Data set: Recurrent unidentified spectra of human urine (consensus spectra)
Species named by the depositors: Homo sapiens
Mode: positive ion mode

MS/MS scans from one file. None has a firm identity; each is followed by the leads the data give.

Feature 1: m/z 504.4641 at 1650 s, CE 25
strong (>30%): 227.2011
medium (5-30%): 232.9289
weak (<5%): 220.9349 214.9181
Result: Formula candidates: C29H62NO5+ (26% of fragment height). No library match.

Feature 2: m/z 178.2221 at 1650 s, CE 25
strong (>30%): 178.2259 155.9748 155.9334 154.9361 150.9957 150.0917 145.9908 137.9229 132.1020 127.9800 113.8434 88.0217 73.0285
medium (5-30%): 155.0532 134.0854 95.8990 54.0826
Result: No formula scored well. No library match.

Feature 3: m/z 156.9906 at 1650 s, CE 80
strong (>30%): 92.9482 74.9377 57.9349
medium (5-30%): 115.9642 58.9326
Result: Likely inorganic or metal-containing ion.

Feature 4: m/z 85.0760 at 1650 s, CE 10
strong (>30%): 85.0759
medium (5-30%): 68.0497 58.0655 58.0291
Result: Best ion formula, uncertain: C4H9N2+. The call may need more than this one scan.
Peak formulas, by exact mass: m/z 85.0759 precursor | m/z 68.0497 C4H6N+ | m/z 58.0655 C3H8N+

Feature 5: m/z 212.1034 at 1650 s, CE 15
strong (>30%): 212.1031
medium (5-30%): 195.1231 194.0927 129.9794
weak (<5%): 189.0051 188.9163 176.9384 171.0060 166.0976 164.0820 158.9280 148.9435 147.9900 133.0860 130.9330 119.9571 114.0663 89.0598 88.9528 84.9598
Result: Best ion formula, uncertain: C9H14N3O3+. The call may need more than this one scan.

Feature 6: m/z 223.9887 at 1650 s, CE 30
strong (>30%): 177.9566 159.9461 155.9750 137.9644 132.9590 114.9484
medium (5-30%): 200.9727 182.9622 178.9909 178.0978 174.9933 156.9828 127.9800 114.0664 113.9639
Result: Likely inorganic or metal-containing ion.

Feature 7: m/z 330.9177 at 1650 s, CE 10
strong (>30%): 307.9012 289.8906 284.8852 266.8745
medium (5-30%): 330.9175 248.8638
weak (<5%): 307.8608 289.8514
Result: Likely inorganic or metal-containing ion.

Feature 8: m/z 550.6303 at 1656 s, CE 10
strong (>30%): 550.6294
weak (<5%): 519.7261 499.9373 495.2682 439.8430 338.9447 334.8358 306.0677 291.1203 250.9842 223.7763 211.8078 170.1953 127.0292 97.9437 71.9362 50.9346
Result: Likely inorganic or metal-containing ion.

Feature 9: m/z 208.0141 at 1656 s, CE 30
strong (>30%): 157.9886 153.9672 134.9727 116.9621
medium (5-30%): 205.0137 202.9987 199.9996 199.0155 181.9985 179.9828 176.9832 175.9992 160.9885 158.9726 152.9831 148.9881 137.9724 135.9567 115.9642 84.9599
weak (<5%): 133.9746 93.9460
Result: Likely inorganic or metal-containing ion.

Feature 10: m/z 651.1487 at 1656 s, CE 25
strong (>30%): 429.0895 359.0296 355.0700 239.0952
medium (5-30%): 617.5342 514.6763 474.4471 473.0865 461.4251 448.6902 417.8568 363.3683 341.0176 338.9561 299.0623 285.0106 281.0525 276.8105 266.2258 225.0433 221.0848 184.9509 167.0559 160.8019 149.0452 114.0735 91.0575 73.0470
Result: Likely siloxane background ion.

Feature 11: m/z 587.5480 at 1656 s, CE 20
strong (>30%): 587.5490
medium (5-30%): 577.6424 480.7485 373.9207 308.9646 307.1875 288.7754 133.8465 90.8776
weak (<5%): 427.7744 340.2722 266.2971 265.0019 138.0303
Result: Likely inorganic or metal-containing ion.

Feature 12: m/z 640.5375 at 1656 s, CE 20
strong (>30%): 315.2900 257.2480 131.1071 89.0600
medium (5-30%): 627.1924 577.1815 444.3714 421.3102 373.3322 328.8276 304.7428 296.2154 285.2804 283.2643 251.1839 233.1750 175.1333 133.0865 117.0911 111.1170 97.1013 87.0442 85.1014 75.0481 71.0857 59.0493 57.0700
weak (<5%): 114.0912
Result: Best ion formula, uncertain: C34H74NO9+. The call may need more than this one scan.
Peak formulas, by exact mass: m/z 315.2900 C19H39O3+ | m/z 283.2643 C18H35O2+ | m/z 257.2480 C16H33O2+ | m/z 233.1750 C12H25O4+ | m/z 175.1333 C9H19O3+ | m/z 131.1071 C7H15O2+ | m/z 117.0911 C6H13O2+ | m/z 111.1170 C8H15+ | m/z 97.1013 C7H13+ | m/z 87.0442 C4H7O2+ | m/z 85.1014 C6H13+ | m/z 71.0857 C5H11+ | m/z 59.0493 C3H7O+ | m/z 57.0700 C4H9+

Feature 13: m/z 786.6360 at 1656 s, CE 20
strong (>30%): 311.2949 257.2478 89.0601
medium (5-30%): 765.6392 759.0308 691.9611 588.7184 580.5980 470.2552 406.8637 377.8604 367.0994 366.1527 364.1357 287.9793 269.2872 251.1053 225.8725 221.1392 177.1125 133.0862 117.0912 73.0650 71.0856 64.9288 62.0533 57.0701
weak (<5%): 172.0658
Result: Small ions: 133.0862 C6H13O3+, 117.0912 C6H13O2+, 89.0601 C4H9O2+, 73.0650 C4H9O+, 71.0856 C5H11+, 57.0701 C4H9+. Often a marker: 133.0862 (polyethylene glycol unit), 89.0601 (polyethylene glycol unit); isomers are possible. No formula scored well. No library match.

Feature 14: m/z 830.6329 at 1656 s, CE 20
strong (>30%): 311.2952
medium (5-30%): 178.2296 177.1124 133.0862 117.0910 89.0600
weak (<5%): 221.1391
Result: Small ions: 133.0862 C6H13O3+, 117.0910 C6H13O2+, 89.0600 C4H9O2+. Often a marker: 89.0600 (polyethylene glycol unit); isomers are possible. No formula scored well. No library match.

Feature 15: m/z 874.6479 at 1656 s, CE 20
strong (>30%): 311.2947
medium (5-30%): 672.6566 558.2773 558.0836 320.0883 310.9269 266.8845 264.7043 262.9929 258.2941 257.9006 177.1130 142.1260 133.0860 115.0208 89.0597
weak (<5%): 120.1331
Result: C44H92NO15+; most likely C44H88O15 as [M+NH4]+. No structure assigned. A better scan would help confirm this.
Peak formulas, by exact mass: m/z 311.2947 C20H39O2+ | m/z 177.1130 C8H17O4+ | m/z 133.0860 C6H13O3+ | m/z 89.0597 C4H9O2+
Chance of each structure for C44H88O15 [M+NH4]+: CCCCCCCCCCCCCCCCCC(=O)OCCOCCOCCOCCOCCOCCOCCOCCOCCOCCOCCOCCOCCO (in silico): 0.17 | something else: 0.83

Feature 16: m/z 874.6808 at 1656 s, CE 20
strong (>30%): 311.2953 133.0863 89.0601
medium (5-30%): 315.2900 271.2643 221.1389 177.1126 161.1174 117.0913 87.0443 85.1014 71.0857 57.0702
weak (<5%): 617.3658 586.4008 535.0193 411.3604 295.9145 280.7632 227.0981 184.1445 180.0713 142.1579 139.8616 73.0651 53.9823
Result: Small ions: 161.1174 C8H17O3+, 133.0863 C6H13O3+, 117.0913 C6H13O2+, 89.0601 C4H9O2+, 87.0443 C4H7O2+, 85.1014 C6H13+, 71.0857 C5H11+, 57.0702 C4H9+. Often a marker: 133.0863 (polyethylene glycol unit), 89.0601 (polyethylene glycol unit); isomers are possible. No formula scored well. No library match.

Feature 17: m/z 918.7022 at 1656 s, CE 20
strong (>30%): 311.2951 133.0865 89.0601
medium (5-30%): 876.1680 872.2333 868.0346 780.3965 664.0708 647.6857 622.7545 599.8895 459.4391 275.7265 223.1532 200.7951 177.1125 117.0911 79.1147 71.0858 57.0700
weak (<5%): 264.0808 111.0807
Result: Small ions: 133.0865 C6H13O3+, 117.0911 C6H13O2+, 89.0601 C4H9O2+, 71.0858 C5H11+, 57.0700 C4H9+. Often a marker: 133.0865 (polyethylene glycol unit), 89.0601 (polyethylene glycol unit); isomers are possible. No formula scored well. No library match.

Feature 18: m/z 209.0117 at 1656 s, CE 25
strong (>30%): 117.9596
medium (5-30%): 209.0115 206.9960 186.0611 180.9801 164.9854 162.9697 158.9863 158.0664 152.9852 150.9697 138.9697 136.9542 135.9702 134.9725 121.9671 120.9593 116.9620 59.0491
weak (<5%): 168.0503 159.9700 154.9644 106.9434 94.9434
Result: Likely inorganic or metal-containing ion.

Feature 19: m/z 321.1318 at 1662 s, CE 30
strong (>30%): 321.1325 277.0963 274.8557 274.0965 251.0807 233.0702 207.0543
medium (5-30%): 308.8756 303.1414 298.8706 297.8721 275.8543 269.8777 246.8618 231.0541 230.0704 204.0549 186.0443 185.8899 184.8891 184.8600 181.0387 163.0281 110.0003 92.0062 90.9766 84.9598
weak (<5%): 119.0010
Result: Best ion formula, uncertain: C12H26KO7+. This ion alone may not settle the call. Some main peaks are unassigned, so the spectrum may be mixed.
